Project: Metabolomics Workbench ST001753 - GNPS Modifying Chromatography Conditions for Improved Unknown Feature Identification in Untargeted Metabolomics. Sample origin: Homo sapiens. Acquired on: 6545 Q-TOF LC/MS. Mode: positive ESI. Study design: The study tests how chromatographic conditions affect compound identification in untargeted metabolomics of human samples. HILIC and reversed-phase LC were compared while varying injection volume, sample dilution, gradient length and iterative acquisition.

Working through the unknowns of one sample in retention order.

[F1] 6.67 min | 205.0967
118.0653 = 24.4 <C8H8N+ (loss of C3H5NO2)>,
130.0655 = 4.3 <C9H8N+ (loss of C2H5NO2)>,
132.0802 = 17.9 <C9H10N+ (loss of C2H3NO2)>,
142.0654 = 5.9 <C10H8N+ (loss of CH5NO2)>,
143.0723 = 5.7,
144.0806 = 25.8 <C10H10N+ (loss of CH3NO2)>,
146.0602 = 100.0 <C9H8NO+ (loss of C2H5NO)>,
159.0922 = 7.3 <C10H11N2+ (loss of CH2O2)>,
170.0602 = 8.5 <C11H8NO+ (loss of H2O + NH3)>,
187.0853 = 2.7,
188.0699 = 20.9 <C11H10NO2+ (loss of NH3)>
Which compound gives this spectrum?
C11H13N2O2+; most likely C11H12N2O2 as [M+H]+. No structure assigned. Class: Indoles and derivatives.
Possible structures for C11H12N2O2 [M+H]+ (probability): 30% Tryptophan, NC(Cc1c[nH]c2ccccc12)C(=O)O; 70% none of these

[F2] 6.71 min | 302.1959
62.0605 = 11.2 <C2H8NO+>,
81.0702 = 5.1 <C6H9+>,
102.0915 = 100.0 <C5H12NO+>,
123.1169 = 32.4 <C9H15+ (loss of C6H13NO5)>,
128.1067 = 4.5 <C7H14NO+ (loss of C8H14O4)>,
302.1957 = 24.9 <precursor>
Identity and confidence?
[M+H]+ of C15H27NO5; best candidate, uncertain: CC1(C)CC(OC(=O)CCC(=O)O)CC(C)(C)N1CCO.
Possible structures for C15H27NO5 [M+H]+ (probability): 65% CC1(C)CC(OC(=O)CCC(=O)O)CC(C)(C)N1CCO; 5% CC1(C)CC(O)CC(C)(C)N1CCOC(=O)CCC(=O)O; 4% CCON1C(C)(C)CC(OC(=O)CCC(=O)O)CC1(C)C; 3% CC(O)N1C(C)(C)CC(OC(=O)CCC(=O)O)CC1(C)C; 23% none of these

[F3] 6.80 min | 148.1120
42.0346 = 8.5 <C2H4N+ (loss of C8H10)>,
56.0500 = 42.8 <C3H6N+ (loss of C7H8)>,
70.0652 = 21.1 <C4H8N+ (loss of C6H6)>,
71.0724 = 2.1,
91.0547 = 50.3 <C7H7+ (loss of C3H7N)>,
92.0607 = 2.0,
105.0702 = 7.1 <C8H9+ (loss of C2H5N)>,
115.0542 = 59.3,
116.0629 = 6.8,
117.0706 = 76.0,
118.0653 = 2.0,
120.0808 = 3.3,
132.0811 = 18.2 <C9H10N+ (loss of CH4)>,
133.0890 = 97.2 <C9H11N+•>,
148.1122 = 100.0 <precursor>
Identity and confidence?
The ion is C10H14N+.
Possible structures (probability): 30% Ephedrine, CNC(C)C(O)c1ccccc1 as [M+H-H2O]+; 11% N-methyl-1-phenylprop-1-en-2-amine, CNC(C)=Cc1ccccc1 as [M+H]+; 10% N-methyl-1-phenylcyclopropan-1-amine, CNC1(c2ccccc2)CC1 as [M+H]+; 49% none of these

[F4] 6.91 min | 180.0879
46.0660 = 27.1,
55.0296 = 4.7 <C2H3N2+ (loss of C5H7N3O)>,
71.0610 = 4.6 <C3H7N2+ (loss of C4H3N3O)>,
82.0407 = 1.4,
110.0353 = 54.2 <C4H4N3O+ (loss of C3H6N2)>,
122.0595 = 2.2,
135.0300 = 29.1 <C5H3N4O+ (loss of C2H7N)>,
136.0435 = 1.3,
137.0822 = 11.4 <C6H9N4+ (loss of HNCO)>,
147.0545 = 1.5,
153.0781 = 1.2,
162.0773 = 6.0 <C7H8N5+ (loss of H2O)>,
163.0618 = 4.4 <C7H7N4O+ (loss of NH3)>,
165.0647 = 4.5,
178.0698 = 1.1,
180.0881 = 100.0 <precursor>
What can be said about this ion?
[M+H]+ of C7H9N5O; best candidate, uncertain: CN(C)c1nc2nc[nH]c2c(=O)[nH]1. Class: Imidazopyrimidines.
Possible structures for C7H9N5O [M+H]+ (probability): 62% CN(C)c1nc2nc[nH]c2c(=O)[nH]1; 38% none of these

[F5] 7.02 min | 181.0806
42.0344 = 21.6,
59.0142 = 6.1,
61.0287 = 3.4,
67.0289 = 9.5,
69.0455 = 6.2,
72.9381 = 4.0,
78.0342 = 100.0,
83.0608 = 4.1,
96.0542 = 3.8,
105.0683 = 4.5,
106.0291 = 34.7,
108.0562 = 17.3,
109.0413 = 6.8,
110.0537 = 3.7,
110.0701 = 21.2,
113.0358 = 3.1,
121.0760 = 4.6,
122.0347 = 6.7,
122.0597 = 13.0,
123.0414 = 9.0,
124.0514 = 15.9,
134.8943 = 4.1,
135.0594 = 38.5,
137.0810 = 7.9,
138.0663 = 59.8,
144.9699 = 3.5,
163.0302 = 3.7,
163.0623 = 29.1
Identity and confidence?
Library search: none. No confident formula. Low-mass fragments fit 78.0342 C5H4N+, 67.0289 C3H3N2+, 42.0344 C2H4N+.

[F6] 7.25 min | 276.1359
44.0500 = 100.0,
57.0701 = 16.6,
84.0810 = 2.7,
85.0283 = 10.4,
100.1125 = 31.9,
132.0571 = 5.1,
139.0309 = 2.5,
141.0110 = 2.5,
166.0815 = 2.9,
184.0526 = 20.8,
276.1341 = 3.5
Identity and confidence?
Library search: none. Candidate ion formulas, none certain: C12H23NO4P+ 0.58. The first would be C12H22NO4P as [M+H]+. Assuming C12H23NO4P+: assigned ions: 100.1125 C6H14N+, 57.0701 C4H9+, 44.0500 C2H6N+.

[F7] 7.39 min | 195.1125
70.0654 = 100.0 <C4H8N+ (loss of C6H7NO2)>,
98.0602 = 46.5 <C5H8NO+ (loss of C5H7NO)>,
195.1122 = 40.8 <precursor>
Identity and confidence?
[M+H]+ of C10H14N2O2; a weak lead is O=C1C2CCCN2C(=O)C2CCCN12 or something close to it.
Possible structures for C10H14N2O2 [M+H]+ (probability): 65% O=C1C2CCCN2C(=O)C2CCCN12; 35% none of these

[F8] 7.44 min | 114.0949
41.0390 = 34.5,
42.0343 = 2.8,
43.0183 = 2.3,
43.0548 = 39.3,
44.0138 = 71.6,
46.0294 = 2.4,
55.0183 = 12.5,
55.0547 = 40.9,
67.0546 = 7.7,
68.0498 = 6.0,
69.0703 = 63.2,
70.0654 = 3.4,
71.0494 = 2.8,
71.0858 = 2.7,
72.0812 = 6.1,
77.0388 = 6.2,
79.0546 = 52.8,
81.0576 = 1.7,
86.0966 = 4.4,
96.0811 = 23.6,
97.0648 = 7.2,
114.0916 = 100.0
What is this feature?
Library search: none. No confident formula.

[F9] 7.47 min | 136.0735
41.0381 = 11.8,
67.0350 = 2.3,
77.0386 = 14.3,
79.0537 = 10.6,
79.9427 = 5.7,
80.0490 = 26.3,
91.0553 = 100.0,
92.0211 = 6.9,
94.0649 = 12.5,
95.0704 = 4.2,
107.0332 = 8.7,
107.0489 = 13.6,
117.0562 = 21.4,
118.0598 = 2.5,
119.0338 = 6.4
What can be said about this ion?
The ion is C6H11NNaO+. Another ion of the same compound would help confirm this.

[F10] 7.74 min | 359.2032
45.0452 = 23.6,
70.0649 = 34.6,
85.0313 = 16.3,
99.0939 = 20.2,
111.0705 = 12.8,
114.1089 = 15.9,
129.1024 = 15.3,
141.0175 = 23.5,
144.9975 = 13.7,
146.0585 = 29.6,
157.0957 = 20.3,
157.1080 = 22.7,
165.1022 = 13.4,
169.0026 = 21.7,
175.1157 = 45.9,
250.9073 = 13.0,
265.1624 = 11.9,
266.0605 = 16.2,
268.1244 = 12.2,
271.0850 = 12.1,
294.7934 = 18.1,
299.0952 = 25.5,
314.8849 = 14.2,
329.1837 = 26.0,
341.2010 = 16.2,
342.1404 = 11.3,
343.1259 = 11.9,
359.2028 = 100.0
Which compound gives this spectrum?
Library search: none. No confident formula. Low-mass fragments fit 157.1080 C6H13N4O+, 129.1024 C6H13N2O+, 70.0649 C4H8N+.

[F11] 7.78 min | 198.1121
43.0541 = 6.3 <C3H7+ (loss of C7H9NO3)>,
55.0409 = 9.1,
67.0553 = 13.8,
68.0481 = 14.3,
69.0331 = 16.9 <C4H5O+ (loss of C6H11NO2)>,
69.0704 = 14.1 <C5H9+ (loss of C5H7NO3)>,
70.0663 = 5.2,
77.0382 = 7.4 <C6H5+ (loss of C4H11NO3)>,
82.0654 = 7.2 <C5H8N+ (loss of C5H8O3)>,
84.0442 = 10.7 <C4H6NO+ (loss of C6H10O2)>,
84.9597 = 100.0,
85.0282 = 21.7 <C4H5O2+ (loss of C6H11NO)>,
86.0606 = 64.7 <C4H8NO+ (loss of C6H8O2)>,
86.0951 = 8.3,
95.0500 = 4.9,
95.0625 = 6.6,
96.0437 = 13.8 <C5H6NO+ (loss of C5H10O2)>,
109.9592 = 7.4,
111.0431 = 5.2 <C6H7O2+ (loss of C4H9NO)>,
114.0545 = 54.5 <C5H8NO2+ (loss of C5H8O)>,
123.9471 = 5.9,
124.0081 = 7.6,
124.1115 = 13.4 <C8H14N+ (loss of C2H2O3)>,
125.1124 = 6.6,
130.0501 = 14.7 <C5H8NO3+ (loss of C5H8)>,
134.0942 = 19.0,
142.0500 = 29.3 <C6H8NO3+ (loss of C4H8)>,
152.0367 = 19.7
What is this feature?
Ion formula probably C10H16NO3+.

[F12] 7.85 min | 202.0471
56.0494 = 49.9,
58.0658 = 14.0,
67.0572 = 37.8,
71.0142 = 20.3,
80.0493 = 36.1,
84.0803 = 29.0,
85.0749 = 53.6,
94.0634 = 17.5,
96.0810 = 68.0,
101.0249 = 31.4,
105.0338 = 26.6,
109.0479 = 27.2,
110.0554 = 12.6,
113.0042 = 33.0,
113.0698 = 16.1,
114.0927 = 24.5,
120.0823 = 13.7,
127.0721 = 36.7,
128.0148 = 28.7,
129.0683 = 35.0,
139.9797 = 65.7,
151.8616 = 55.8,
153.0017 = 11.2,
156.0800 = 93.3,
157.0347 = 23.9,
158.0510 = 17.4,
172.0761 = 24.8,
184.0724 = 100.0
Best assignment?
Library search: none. No confident formula. Low-mass fragments fit 80.0493 C5H6N+, 58.0658 C3H8N+, 56.0494 C3H6N+.

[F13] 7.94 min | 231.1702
55.0546 = 12.0 <C4H7+ (loss of C7H16N2O3)>,
72.0811 = 100.0 <C4H10N+ (loss of C7H13NO3)>,
86.0967 = 10.6 <C5H12N+ (loss of C6H11NO3)>,
105.0330 = 3.0,
132.1022 = 2.9,
132.9727 = 3.0,
162.0004 = 3.6,
189.9961 = 3.2
What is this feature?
[M+H]+ of C11H22N2O3; a weak lead is Valylleucine, CC(C)CC(NC(=O)C(N)C(C)C)C(=O)O or something close to it. Class: Carboxylic acids and derivatives.
Possible structures for C11H22N2O3 [M+H]+ (probability): 59% Valylleucine, CC(C)CC(NC(=O)C(N)C(C)C)C(=O)O; 4% ValylIsoleucine, CCC(C)C(NC(=O)C(N)C(C)C)C(=O)O; 37% none of these

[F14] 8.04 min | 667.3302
167.0811 = 2.4,
212.1004 = 1.4,
224.0263 = 1.3,
277.1480 = 1.4,
324.9784 = 1.1 <C10H6NaO11+>,
331.1746 = 1.7 <C16H27O7+>,
355.0677 = 1.0,
359.1687 = 2.5 <C17H27O8+>,
449.0664 = 1.2,
491.1642 = 1.0,
505.2738 = 2.7 <C26H42NaO8+ (loss of C6H10O5)>,
538.2156 = 1.2,
553.2593 = 1.4 <C26H42NaO11+ (loss of C6H10O2)>,
566.2605 = 2.1,
578.2542 = 1.0,
583.2836 = 12.6,
584.2872 = 1.4,
593.2309 = 1.2,
595.2852 = 2.7,
596.2892 = 1.3,
613.2994 = 25.3,
614.3016 = 4.0,
631.3055 = 7.0,
632.3163 = 2.3,
645.3263 = 1.2,
649.3171 = 19.4 <C32H50NaO12+ (loss of H2O)>,
650.3163 = 4.3,
667.3275 = 100.0 <precursor>
What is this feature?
Ion formula probably C32H52NaO13+.

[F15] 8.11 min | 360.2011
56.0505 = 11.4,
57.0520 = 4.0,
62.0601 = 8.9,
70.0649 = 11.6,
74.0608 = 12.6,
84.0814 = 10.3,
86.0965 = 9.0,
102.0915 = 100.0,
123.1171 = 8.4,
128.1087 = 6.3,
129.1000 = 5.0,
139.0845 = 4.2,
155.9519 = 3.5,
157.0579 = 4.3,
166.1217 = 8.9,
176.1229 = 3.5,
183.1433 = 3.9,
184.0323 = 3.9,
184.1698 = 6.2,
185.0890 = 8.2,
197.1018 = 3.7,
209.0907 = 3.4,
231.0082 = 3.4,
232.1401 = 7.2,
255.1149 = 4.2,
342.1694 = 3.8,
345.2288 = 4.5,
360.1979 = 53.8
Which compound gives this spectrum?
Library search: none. No confident formula. Low-mass fragments fit 123.1171 C9H15+, 102.0915 C5H12NO+, 86.0965 C5H12N+, 84.0814 C5H10N+, 70.0649 C4H8N+, 62.0601 C2H8NO+.
